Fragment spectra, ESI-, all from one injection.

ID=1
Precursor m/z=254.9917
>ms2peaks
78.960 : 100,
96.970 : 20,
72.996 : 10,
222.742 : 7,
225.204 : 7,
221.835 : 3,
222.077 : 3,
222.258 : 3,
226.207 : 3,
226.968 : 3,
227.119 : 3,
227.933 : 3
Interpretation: Best ion formula, uncertain: C6H8O9P-. It comes off at 7.8 min.

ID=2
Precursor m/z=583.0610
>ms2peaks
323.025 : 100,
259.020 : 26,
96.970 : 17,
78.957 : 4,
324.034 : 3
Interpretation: Best ion formula, uncertain: C15H25N2O18P2-. Another ion of the same compound would help confirm this. It comes off at 7.8 min.
Peak assignments: 96.970 = H2O4P-

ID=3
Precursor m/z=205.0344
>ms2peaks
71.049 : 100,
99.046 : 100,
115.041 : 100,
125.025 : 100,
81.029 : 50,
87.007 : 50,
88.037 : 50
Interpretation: Ion C7H9O7-, likely [M-H]- of C7H10O7; structure open. It comes off at 7.8 min.
Peak assignments: 125.025 = C6H5O3- loss of CH4O4 | 115.041 = C5H7O3- loss of C2H2O4 | 99.046 = C5H7O2- | 71.049 = C4H7O-
Chance of each structure for C7H10O7 [M-H]-: 2-methylisocitrate, CC(O)(C(=O)O)C(CC(=O)O)C(=O)O, p=30% | Homocitric acid, O=C(O)CCC(O)(CC(=O)O)C(=O)O, p=14% | 2-methylcitrate, CC(C(=O)O)C(O)(CC(=O)O)C(=O)O, p=3% | none of these, p=53%

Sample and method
Species: Homo sapiens
Mass spectrometer: ABI Sciex 6600 TripleTOF
Preparation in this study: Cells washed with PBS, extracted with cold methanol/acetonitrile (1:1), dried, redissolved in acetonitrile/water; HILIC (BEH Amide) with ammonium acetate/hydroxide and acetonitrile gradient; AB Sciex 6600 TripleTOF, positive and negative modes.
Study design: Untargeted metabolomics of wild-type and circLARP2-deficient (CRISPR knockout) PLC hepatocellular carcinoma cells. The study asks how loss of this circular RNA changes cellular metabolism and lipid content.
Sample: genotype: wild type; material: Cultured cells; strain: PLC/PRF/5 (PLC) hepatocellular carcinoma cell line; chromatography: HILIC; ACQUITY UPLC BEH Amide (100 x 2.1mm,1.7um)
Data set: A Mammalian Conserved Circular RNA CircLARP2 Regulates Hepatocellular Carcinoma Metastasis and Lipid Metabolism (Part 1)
